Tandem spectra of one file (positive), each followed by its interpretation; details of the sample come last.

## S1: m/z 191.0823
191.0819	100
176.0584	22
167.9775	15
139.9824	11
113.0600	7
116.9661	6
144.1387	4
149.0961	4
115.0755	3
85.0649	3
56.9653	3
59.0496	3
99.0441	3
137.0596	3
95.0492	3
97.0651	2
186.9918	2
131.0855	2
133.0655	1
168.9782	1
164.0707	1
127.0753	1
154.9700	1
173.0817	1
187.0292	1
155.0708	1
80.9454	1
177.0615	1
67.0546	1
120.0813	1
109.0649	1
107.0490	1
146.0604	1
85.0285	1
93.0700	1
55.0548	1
By mass alone: 59.0496 C3H7O+. Elutes at 47 s.

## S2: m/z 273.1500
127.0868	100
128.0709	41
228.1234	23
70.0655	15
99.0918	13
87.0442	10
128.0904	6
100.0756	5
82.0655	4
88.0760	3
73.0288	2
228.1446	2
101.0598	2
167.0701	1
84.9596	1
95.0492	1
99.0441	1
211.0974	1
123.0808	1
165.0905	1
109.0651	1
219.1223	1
By mass alone: 87.0442 C4H7O2+, 70.0655 C4H8N+. Often a marker: 70.0655 (proline immonium); isomers are possible. Elutes at 54 s.

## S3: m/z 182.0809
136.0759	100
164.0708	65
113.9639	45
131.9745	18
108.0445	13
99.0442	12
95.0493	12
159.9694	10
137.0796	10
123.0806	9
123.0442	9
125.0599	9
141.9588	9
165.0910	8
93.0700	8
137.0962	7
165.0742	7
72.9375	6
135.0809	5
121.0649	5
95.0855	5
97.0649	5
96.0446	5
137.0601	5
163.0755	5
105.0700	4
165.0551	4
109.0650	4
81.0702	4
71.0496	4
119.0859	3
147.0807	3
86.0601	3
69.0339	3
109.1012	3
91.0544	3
Ion C9H12NO3+, likely [M+H]+ of C9H11NO3; structure open. (p = 0.87). Elutes at 55 s.
Fragment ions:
165.0551 = C9H9O3+ (loss of NH3)
164.0708 = C9H10NO2+ (loss of H2O)
137.0601 = C8H9O2+ (loss of CH3NO)
136.0759 = C8H10NO+ (loss of CH2O2)
125.0599 = C7H9O2+ (loss of C2H3NO)
123.0806 = C8H11O+ (loss of CHNO2)
123.0442 = C7H7O2+ (loss of C2H5NO)
121.0649 = C8H9O+ (loss of CH3NO2)
108.0445 = C6H6NO+ (loss of C3H6O2)
105.0700 = C8H9+ (loss of CH3NO3)
99.0442 = C5H7O2+ (loss of C4H5NO)
97.0649 = C6H9O+ (loss of C3H3NO2)
96.0446 = C5H6NO+ (loss of C4H6O2)
95.0855 = C7H11+ (loss of C2HNO3)
95.0493 = C6H7O+ (loss of C3H5NO2)
93.0700 = C7H9+ (loss of C2H3NO3)

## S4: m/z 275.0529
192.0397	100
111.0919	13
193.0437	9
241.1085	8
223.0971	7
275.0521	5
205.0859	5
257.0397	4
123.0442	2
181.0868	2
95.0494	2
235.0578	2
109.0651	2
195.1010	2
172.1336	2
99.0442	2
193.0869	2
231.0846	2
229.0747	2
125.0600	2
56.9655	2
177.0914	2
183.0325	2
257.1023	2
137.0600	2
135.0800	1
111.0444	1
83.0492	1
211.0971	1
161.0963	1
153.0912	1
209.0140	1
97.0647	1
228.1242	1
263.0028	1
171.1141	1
Ion formula probably C12H12NaO6+. (p = 0.51). Elutes at 58 s.
Fragment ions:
275.0521 = C12H12NaO6+ (precursor)
192.0397 = C8H9NaO4+•

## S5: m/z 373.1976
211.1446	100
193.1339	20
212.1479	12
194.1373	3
Ion formula probably C17H29N2O7+. (p = 0.61). Elutes at 89 s.
Fragment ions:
211.1446 = C11H19N2O2+ (loss of C6H10O5)
193.1339 = C11H17N2O+ (loss of C6H12O6)

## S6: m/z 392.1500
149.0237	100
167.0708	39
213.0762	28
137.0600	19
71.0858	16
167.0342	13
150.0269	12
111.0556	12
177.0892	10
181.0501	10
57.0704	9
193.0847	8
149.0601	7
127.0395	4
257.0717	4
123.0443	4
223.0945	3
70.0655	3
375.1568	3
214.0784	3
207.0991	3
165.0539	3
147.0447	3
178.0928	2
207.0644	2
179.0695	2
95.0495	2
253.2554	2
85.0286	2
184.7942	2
Ion formula probably C23H22NO5+. (p = 0.60). Elutes at 93 s.
Fragment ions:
213.0762 = C10H13O5+ (loss of C13H9N)
181.0501 = C9H9O4+
167.0708 = C9H11O3+
167.0342 = C8H7O4+
149.0601 = C9H9O2+
149.0237 = C8H5O3+
137.0600 = C8H9O2+
71.0858 = C5H11+
57.0704 = C4H9+

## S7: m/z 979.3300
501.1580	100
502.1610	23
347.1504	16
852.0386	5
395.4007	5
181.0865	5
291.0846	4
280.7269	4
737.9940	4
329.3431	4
[2M+Na]+ of C20H30O13; a weak lead is Kelampayoside A, COc1cc(OC2OC(COC3OCC(O)(CO)C3O)C(O)C(O)C2O)cc(OC)c1OC or something close to it. This ion alone may not settle the call. (p = 0.55). Elutes at 103 s.
Fragment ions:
347.1504 = C19H23O6+
291.0846 = C13H16NaO6+
181.0865 = C10H13O3+

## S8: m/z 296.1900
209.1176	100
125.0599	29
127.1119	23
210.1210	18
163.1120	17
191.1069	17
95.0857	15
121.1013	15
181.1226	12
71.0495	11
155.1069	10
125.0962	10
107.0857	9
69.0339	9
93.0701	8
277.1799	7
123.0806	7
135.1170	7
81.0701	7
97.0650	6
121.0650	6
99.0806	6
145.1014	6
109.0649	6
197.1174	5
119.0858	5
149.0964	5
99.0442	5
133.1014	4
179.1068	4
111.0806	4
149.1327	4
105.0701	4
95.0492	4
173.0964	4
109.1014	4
By mass alone: 145.1014 C11H13+, 135.1170 C10H15+, 121.1013 C9H13+, 107.0857 C8H11+, 95.0857 C7H11+, 93.0701 C7H9+, 81.0701 C6H9+. Elutes at 165 s.

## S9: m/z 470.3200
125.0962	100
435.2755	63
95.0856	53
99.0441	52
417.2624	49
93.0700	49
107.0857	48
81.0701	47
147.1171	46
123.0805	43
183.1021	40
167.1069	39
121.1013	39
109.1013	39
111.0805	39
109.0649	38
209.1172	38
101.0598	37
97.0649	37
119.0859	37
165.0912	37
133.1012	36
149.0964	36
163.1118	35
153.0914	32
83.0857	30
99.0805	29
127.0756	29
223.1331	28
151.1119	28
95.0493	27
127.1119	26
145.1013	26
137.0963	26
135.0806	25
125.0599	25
By mass alone: 147.1171 C11H15+, 145.1013 C11H13+, 133.1012 C10H13+, 121.1013 C9H13+, 119.0859 C9H11+, 109.1013 C8H13+, 107.0857 C8H11+, 95.0856 C7H11+, 93.0700 C7H9+, 83.0857 C6H11+, 81.0701 C6H9+. Elutes at 205 s.

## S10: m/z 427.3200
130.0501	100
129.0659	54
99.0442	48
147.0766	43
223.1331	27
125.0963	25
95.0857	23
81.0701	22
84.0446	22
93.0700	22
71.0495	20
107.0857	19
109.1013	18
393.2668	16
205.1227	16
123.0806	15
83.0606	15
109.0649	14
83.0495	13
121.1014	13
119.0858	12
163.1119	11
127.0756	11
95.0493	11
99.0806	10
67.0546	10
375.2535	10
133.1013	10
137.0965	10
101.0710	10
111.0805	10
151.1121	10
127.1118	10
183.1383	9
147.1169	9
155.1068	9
By mass alone: 147.1169 C11H15+, 147.0766 C5H11N2O3+, 133.1013 C10H13+, 130.0501 C5H8NO3+, 129.0659 C5H9N2O2+, 121.1014 C9H13+, 119.0858 C9H11+, 109.1013 C8H13+, 107.0857 C8H11+, 101.0710 C4H9N2O+, 95.0857 C7H11+, 93.0700 C7H9+, 84.0446 C4H6NO+, 83.0606 C4H7N2+, 81.0701 C6H9+, 67.0546 C5H7+. Often a marker: 84.0446 (glutamate or glutamine fragment); isomers are possible. Elutes at 211 s.

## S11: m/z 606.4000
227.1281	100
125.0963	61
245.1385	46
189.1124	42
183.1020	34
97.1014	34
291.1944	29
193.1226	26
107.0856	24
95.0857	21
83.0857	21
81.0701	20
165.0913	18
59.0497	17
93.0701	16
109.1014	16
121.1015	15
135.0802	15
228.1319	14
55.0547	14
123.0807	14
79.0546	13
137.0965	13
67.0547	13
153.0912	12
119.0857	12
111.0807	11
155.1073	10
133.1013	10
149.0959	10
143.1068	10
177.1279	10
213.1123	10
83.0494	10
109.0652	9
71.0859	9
By mass alone: 155.1073 C9H15O2+, 133.1013 C10H13+, 121.1015 C9H13+, 119.0857 C9H11+, 109.1014 C8H13+, 107.0856 C8H11+, 97.1014 C7H13+, 95.0857 C7H11+, 93.0701 C7H9+, 83.0857 C6H11+, 81.0701 C6H9+, 79.0546 C6H7+, 71.0859 C5H11+, 67.0547 C5H7+, 59.0497 C3H7O+, 55.0547 C4H7+. Formula candidates: C34H56NO8+ (96% of fragment height). Elutes at 214 s.

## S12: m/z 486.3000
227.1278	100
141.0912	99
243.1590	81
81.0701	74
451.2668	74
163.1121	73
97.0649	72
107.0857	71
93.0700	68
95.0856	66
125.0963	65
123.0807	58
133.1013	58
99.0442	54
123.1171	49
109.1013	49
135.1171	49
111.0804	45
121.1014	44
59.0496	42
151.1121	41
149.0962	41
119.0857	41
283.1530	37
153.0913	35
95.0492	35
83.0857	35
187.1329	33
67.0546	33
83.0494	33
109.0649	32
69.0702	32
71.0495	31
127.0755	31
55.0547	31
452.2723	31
By mass alone: 135.1171 C10H15+, 133.1013 C10H13+, 123.1171 C9H15+, 121.1014 C9H13+, 119.0857 C9H11+, 109.1013 C8H13+, 107.0857 C8H11+, 95.0856 C7H11+, 93.0700 C7H9+, 83.0857 C6H11+, 81.0701 C6H9+, 69.0702 C5H9+, 67.0546 C5H7+, 59.0496 C3H7O+, 55.0547 C4H7+. Formula candidates: C24H44N3O5S+ (95% of fragment height). Elutes at 217 s.

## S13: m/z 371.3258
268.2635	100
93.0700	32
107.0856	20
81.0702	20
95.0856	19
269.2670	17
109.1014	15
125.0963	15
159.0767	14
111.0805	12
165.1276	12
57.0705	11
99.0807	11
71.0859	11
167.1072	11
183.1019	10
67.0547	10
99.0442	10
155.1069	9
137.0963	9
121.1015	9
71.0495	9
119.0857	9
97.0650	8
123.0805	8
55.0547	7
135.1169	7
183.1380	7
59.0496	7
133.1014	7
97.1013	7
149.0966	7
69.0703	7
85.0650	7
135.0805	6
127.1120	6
Ion formula probably C21H43N2O3+. (p = 0.84). Elutes at 218 s.
Fragment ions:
268.2635 = C17H34NO+ (loss of C4H9NO2)
183.1380 = C11H19O2+ (loss of C10H24N2O)
183.1019 = C10H15O3+ (loss of C11H28N2)
167.1072 = C10H15O2+
165.1276 = C11H17O+
159.0767 = C6H11N2O3+
155.1069 = C9H15O2+
149.0966 = C10H13O+
137.0963 = C9H13O+
135.1169 = C10H15+
135.0805 = C9H11O+
133.1014 = C10H13+
127.1120 = C8H15O+
125.0963 = C8H13O+
123.0805 = C8H11O+
121.1015 = C9H13+
119.0857 = C9H11+
111.0805 = C7H11O+
109.1014 = C8H13+
107.0856 = C8H11+
99.0807 = C6H11O+
99.0442 = C5H7O2+
97.1013 = C7H13+
97.0650 = C6H9O+
95.0856 = C7H11+
93.0700 = C7H9+
85.0650 = C5H9O+
81.0702 = C6H9+
71.0859 = C5H11+
71.0495 = C4H7O+
69.0703 = C5H9+
67.0547 = C5H7+
59.0496 = C3H7O+
57.0705 = C4H9+
55.0547 = C4H7+

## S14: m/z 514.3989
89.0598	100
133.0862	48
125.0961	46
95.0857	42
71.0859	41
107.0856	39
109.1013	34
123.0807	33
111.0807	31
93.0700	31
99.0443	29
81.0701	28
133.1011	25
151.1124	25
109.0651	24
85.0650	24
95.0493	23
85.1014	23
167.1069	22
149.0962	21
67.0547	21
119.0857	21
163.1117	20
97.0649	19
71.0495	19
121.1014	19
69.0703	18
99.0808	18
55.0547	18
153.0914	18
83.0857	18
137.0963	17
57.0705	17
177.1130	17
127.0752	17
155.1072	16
Ion C25H56NO9+, likely [M+NH4]+ of C25H52O9; structure open. (p = 0.80). Elutes at 235 s.
Fragment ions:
177.1130 = C8H17O4+
167.1069 = C10H15O2+
163.1117 = C11H15O+
155.1072 = C9H15O2+
153.0914 = C9H13O2+
151.1124 = C10H15O+
149.0962 = C10H13O+
137.0963 = C9H13O+
133.1011 = C10H13+
133.0862 = C6H13O3+
127.0752 = C7H11O2+
125.0961 = C8H13O+
123.0807 = C8H11O+
121.1014 = C9H13+
119.0857 = C9H11+
111.0807 = C7H11O+
109.1013 = C8H13+
109.0651 = C7H9O+
107.0856 = C8H11+
99.0808 = C6H11O+
99.0443 = C5H7O2+
97.0649 = C6H9O+
95.0857 = C7H11+
95.0493 = C6H7O+
93.0700 = C7H9+
89.0598 = C4H9O2+
85.1014 = C6H13+
85.0650 = C5H9O+
83.0857 = C6H11+
81.0701 = C6H9+
71.0859 = C5H11+
71.0495 = C4H7O+
69.0703 = C5H9+
67.0547 = C5H7+
57.0705 = C4H9+
55.0547 = C4H7+
Possible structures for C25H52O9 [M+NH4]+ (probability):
CCCCCCCCCOCCOCCOCCOCCOCCOCCOCCOCCO 0.38
not listed 0.62

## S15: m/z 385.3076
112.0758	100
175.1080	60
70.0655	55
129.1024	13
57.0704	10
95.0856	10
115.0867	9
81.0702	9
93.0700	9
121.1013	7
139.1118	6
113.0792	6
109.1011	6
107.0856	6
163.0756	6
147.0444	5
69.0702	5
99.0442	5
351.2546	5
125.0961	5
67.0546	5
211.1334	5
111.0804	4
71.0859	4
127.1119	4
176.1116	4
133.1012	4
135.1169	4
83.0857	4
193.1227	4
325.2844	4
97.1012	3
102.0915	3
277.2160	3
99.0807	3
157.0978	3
Ion C21H41N2O4+, likely [M+H]+ of C21H40N2O4; structure open. (p = 0.92). Elutes at 238 s.
Fragment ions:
211.1334 = C12H19O3+ (loss of C9H22N2O)
175.1080 = C7H15N2O3+
163.0756 = C10H11O2+
147.0444 = C9H7O2+
139.1118 = C9H15O+
129.1024 = C6H13N2O+
127.1119 = C8H15O+
125.0961 = C8H13O+
121.1013 = C9H13+
115.0867 = C5H11N2O+
112.0758 = C6H10NO+
111.0804 = C7H11O+
109.1011 = C8H13+
107.0856 = C8H11+
99.0442 = C5H7O2+
95.0856 = C7H11+
93.0700 = C7H9+
81.0702 = C6H9+
71.0859 = C5H11+
70.0655 = C4H8N+
69.0702 = C5H9+
67.0546 = C5H7+
57.0704 = C4H9+
Possible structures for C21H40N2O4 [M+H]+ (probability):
CCCCCCCCCCCCCC(=O)NCCCC(NC(C)=O)C(=O)O (in silico) 0.05
CCCCCCCCCCCCCC(=O)NC(CCCNC(C)=O)C(=O)O (in silico) 0.05
not listed 0.90

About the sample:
Sample origin: Homo sapiens
Mass spectrometer: Q Exactive
Run details: method: C18 reverse phase, positive ESI, Q Exactive; time: day 6; extract: ethanol-water (9:1); material: arm skin swab
Tags: SEED, untargeted metabolomics, fecal
Repository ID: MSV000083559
